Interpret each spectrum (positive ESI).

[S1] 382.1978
70.066;8 <C4H8N+>
84.080;4 <C5H10N+>
86.096;19 <C5H12N+>
128.107;6 <C7H14NO+>
129.104;6
130.103;4
136.078;19
165.055;6 <C9H9O3+>
173.094;5
173.129;100 <C8H17N2O2+>
174.131;9
182.082;9
Result: Ion C18H28N3O6+, likely [M+H]+ of C18H27N3O6; structure open. Estimated probability 0.99. Retention time: 2.5 min.
Possible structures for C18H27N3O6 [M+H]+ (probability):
- Ser-Leu-Tyr, CC(C)CC(NC(=O)C(N)CO)C(=O)NC(Cc1ccc(O)cc1)C(=O)O: 6%
- Ser-Ile-Tyr, CCC(C)C(NC(=O)C(N)CO)C(=O)NC(Cc1ccc(O)cc1)C(=O)O: 4%
- not listed: 90%

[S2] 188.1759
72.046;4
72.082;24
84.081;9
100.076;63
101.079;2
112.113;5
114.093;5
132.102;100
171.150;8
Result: The ion is C9H22N3O+. A better scan would help confirm this. Some main peaks are unassigned, so the spectrum may be mixed. Retention time: 0.2 min.

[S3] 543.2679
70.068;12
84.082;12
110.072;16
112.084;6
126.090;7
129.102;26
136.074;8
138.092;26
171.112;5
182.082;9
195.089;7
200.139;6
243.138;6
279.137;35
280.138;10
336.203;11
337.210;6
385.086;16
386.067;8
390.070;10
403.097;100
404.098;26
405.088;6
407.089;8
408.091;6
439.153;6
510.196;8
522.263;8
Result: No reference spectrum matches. Formula: undetermined. Small ions: 138.092 C8H12NO+, 129.102 C6H13N2O+. Retention time: 2.9 min.

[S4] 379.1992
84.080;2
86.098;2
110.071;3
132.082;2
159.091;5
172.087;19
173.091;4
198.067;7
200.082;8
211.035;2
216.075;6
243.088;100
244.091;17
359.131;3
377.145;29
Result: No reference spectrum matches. Formula: undetermined. Small ions: 172.087 C10H10N3+, 159.091 C10H11N2+. Retention time: 2.8 min.

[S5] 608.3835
87.044;6 <C4H7O2+>
89.060;65 <C4H9O2+ (*CCOCCO)>
90.064;3
117.091;2
129.102;3
131.069;6 <C6H11O3+>
133.086;100 <C6H13O3+ (*CCOCCOCCO)>
134.089;10
175.096;7 <C8H15O4+>
177.111;51
178.115;4
221.138;10 <C10H21O5+ (*CCOCCOCCOCCOCCO)>
265.163;5
309.190;3
591.355;21
592.360;4
608.382;7 <C26H58NO14+ precursor>
Result: Likely HO-PEG13-OH, OCCOCCOCCOCCOCCOCCOCCOCCOCCOCCOCCOCCOCCO (C26H54O14, [M+NH4]+). Estimated probability 0.85. Retention time: 3.4 min.
Possible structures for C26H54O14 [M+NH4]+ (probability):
- HO-PEG13-OH, OCCOCCOCCOCCOCCOCCOCCOCCOCCOCCOCCOCCOCCO: 85%
- not listed: 15%

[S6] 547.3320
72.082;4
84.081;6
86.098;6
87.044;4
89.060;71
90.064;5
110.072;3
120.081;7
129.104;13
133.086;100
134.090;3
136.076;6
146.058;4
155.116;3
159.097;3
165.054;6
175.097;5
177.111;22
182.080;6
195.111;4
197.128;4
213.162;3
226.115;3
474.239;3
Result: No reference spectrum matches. Formula: undetermined. Small ions: 136.076 C8H10NO+, 133.086 C6H13O3+, 120.081 C8H10N+, 89.060 C4H9O2+, 84.081 C5H10N+. Retention time: 3.3 min.

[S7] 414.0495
78.996;5
85.029;44 <C4H5O2+>
90.996;7
98.979;5
102.995;6 <C4H4ClO+>
105.010;15 <C4H6ClO+>
117.011;5 <C5H6ClO+>
121.006;14 <C4H6ClO2+>
127.040;21 <C6H7O3+>
136.077;10
145.005;18 <C6H6ClO2+>
147.005;6
152.987;6 <C5H7Cl2O+>
158.997;6 <C4H9Cl2O2+>
163.016;35 <C6H8ClO3+>
165.012;7
176.079;5
180.980;21
181.026;6 <C6H10ClO4+>
182.997;24
198.992;100 <C6H9Cl2O3+>
199.996;9
200.991;56
218.013;5 <C9H10Cl2NO+>
218.974;10
219.016;11
290.996;6 <C9H14Cl3O4+>
326.971;10
Result: Likely Sucralose, OCC1OC(OC2(CCl)OC(CCl)C(O)C2O)C(O)C(O)C1Cl or a close isomer (C12H19Cl3O8, [M+NH4]+). Estimated probability 0.88. Retention time: 2.6 min.
Possible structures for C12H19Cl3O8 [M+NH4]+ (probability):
- Sucralose, OCC1OC(OC2(CCl)OC(CCl)C(O)C2O)C(O)C(O)C1Cl: 19%
- OCC1OC(CCl)(OC2OC(CCl)C(Cl)C(O)C2O)C(O)C1O: 15%
- OCC1(OC2OC(CCl)C(Cl)C(O)C2O)OC(CCl)C(O)C1O: 15%
- OC1C(CCl)OC(OC2(CCl)OC(CCl)C(O)C2O)C(O)C1O: 10%
- CC1(OC2OC(CO)C(Cl)C(O)C2O)OC(C(Cl)Cl)C(O)C1O: 8%
- not listed: 33%

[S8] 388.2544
84.083;5
86.098;3
87.045;2
89.060;76 <C4H9O2+ (*CCOCCO)>
90.064;3
119.053;2
120.082;3
129.103;7
131.072;3
133.086;100 <C6H13O3+ (*CCOCCOCCO)>
134.089;6
136.073;3
156.077;2
177.111;24 <C8H17O4+ (*CCOCCOCCOCCO)>
220.990;5
221.140;2
239.145;4
283.179;4
327.205;5
371.226;7
Result: Likely Octaethylene glycol, OCCOCCOCCOCCOCCOCCOCCOCCO (C16H34O9, [M+NH4]+). Class: Organooxygen compounds. A better scan would help confirm this. Estimated probability 0.82. Retention time: 2.8 min.
Possible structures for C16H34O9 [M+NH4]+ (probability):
- Octaethylene glycol, OCCOCCOCCOCCOCCOCCOCCOCCO: 82%
- not listed: 18%

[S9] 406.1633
84.081;4
86.097;3
120.080;5 <C8H10N+>
129.102;5 <C6H13N2O+>
136.076;4 <C8H10NO+>
164.046;3
182.056;42 <C7H8N3O3+>
183.057;7
192.074;6
210.087;100 <C9H12N3O3+>
211.091;8
406.163;33 <C19H25ClN5O3+ precursor>
Result: Best ion formula, uncertain: C19H25ClN5O3+. Estimated probability 0.57. Retention time: 3.2 min.

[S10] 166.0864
77.040;10
79.055;4 <C6H7+ (C3H5NO2 lost)>
82.039;3
84.960;9
91.054;4 <C7H7+ (C2H5NO2 lost)>
93.070;13 <C7H9+ (C2H3NO2 lost)>
95.049;3
103.055;100 <C8H7+ (CH5NO2 lost)>
104.057;8
107.051;4
110.035;35
119.071;4
120.081;97 <C8H10N+ (CH2O2 lost)>
121.084;15
Result: [M+H]+ of C9H11NO2; best candidate, uncertain: Phenylalanine, NC(Cc1ccccc1)C(=O)O. Estimated probability 0.65. Retention time: 0.5 min.
Possible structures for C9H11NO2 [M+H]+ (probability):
- Phenylalanine, NC(Cc1ccccc1)C(=O)O: 65%
- not listed: 35%

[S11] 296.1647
86.096;6 <C5H12N+>
115.057;9
131.048;12 <C9H7O+>
153.070;6 <C12H9+>
169.067;8
178.077;6
179.083;6
193.100;13
203.086;21 <C16H11+ (C3H11NO2 lost)>
204.092;17
207.080;46 <C15H11O+ (C4H11NO lost)>
208.085;8
209.097;8 <C15H13O+ (C4H9NO lost)>
215.083;13
217.102;11
219.116;21
221.097;44 <C16H13O+ (C3H9NO lost)>
227.084;7
228.092;6
229.102;31
231.081;26
232.089;100 <C17H12O+•>
233.090;7
245.095;9
247.112;61 <C18H15O+ (CH7NO lost)>
248.114;10
249.117;6
278.158;11
Result: The ion is C19H22NO2+. A better scan would help confirm this. Estimated probability 0.96. Retention time: 3.2 min.

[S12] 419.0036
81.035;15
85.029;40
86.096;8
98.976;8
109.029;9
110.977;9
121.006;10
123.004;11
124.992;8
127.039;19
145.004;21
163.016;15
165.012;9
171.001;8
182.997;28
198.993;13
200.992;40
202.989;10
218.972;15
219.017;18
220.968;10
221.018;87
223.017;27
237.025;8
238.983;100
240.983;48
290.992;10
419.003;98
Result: The ion is C12H19Cl3NaO8+. A better scan would help confirm this. Retention time: 2.6 min.

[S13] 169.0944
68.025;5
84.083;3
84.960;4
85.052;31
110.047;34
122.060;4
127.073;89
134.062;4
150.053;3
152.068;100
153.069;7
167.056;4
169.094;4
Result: [M+H]+ of C4H8N8; best candidate, uncertain: 2-(4,6-diamino-1,3,5-triazin-2-yl)guanidine, NC(N)=Nc1nc(N)nc(N)n1. Estimated probability 0.67. Retention time: 0.3 min.
Possible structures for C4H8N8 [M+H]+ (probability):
- 2-(4,6-diamino-1,3,5-triazin-2-yl)guanidine, NC(N)=Nc1nc(N)nc(N)n1: 67%
- not listed: 33%

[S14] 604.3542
84.080;7
86.095;15
87.045;22 <C4H7O2+>
89.060;45 <C4H9O2+>
99.044;22 <C5H7O2+>
111.045;16 <C6H7O2+>
120.082;9
125.059;9 <C7H9O2+>
129.102;25
131.071;16 <C6H11O3+>
133.087;100 <C6H13O3+>
134.088;7
137.060;11 <C8H9O2+>
143.081;8
155.070;39 <C8H11O3+>
173.082;12 <C8H13O4+>
177.114;21
182.078;9
199.098;8
217.104;9
287.151;12
305.158;9
315.205;7
393.210;7
499.260;7
543.294;9
587.323;33
588.326;18
Result: Ion C26H54NO14+, likely [M+NH4]+ of C26H50O14; structure open. A better scan would help confirm this. Estimated probability 0.90. Retention time: 3.3 min.

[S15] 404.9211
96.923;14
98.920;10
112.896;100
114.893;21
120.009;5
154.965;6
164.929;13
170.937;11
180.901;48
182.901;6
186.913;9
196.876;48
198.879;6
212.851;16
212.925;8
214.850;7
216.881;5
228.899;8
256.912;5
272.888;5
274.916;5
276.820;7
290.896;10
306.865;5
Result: Likely inorganic or metal-containing ion. Estimated probability 0.80. Retention time: 0.2 min.

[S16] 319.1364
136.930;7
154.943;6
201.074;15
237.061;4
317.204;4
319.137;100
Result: Best ion formula, uncertain: C12H24NaO8+. Retention time: 0.5 min.

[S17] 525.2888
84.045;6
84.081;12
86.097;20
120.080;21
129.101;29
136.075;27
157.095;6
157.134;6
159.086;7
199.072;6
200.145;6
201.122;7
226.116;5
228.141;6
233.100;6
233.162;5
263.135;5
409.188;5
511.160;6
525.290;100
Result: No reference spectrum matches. Formula: undetermined. Small ions: 157.134 C8H17N2O+, 84.081 C5H10N+, 84.045 C4H6NO+. Retention time: 3.3 min.

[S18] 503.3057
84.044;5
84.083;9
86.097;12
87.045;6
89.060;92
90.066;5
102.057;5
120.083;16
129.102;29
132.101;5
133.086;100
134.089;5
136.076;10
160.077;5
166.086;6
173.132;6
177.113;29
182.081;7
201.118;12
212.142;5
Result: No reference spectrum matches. Formula: undetermined. Small ions: 173.132 C13H17+, 136.076 C8H10NO+, 133.086 C6H13O3+, 129.102 C6H13N2O+, 89.060 C4H9O2+, 87.045 C4H7O2+, 86.097 C5H12N+. Retention time: 3.2 min.

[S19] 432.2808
86.098;3
87.044;3
89.060;100 <C4H9O2+ (*CCOCCO)>
90.063;5
120.082;2
129.103;4
131.070;3
133.086;93 <C6H13O3+ (*CCOCCOCCO)>
134.090;7
177.113;30 <C8H17O4+ (*CCOCCOCCOCCO)>
178.116;2
221.139;4 <C10H21O5+ (*CCOCCOCCOCCOCCO)>
327.203;3
371.225;2
415.252;9
416.256;3
Result: Likely Nonaethylene glycol, OCCOCCOCCOCCOCCOCCOCCOCCOCCO (C18H38O10, [M+NH4]+). Class: Organooxygen compounds. Estimated probability 0.87. Retention time: 3.0 min.
Possible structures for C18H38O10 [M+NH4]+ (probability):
- Nonaethylene glycol, OCCOCCOCCOCCOCCOCCOCCOCCOCCO: 87%
- not listed: 13%

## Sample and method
Source: Homo sapiens
Instrument: maXis
Preparation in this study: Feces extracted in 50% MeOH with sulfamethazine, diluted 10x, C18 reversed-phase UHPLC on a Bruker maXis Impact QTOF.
This injection: clinical group: HIV infection with opioid and methamphetamine addiction; treatment: with buffer; method: C18 RP-UHPLC, Bruker maXis Impact; extract: 50% methanol; material: feces
Study: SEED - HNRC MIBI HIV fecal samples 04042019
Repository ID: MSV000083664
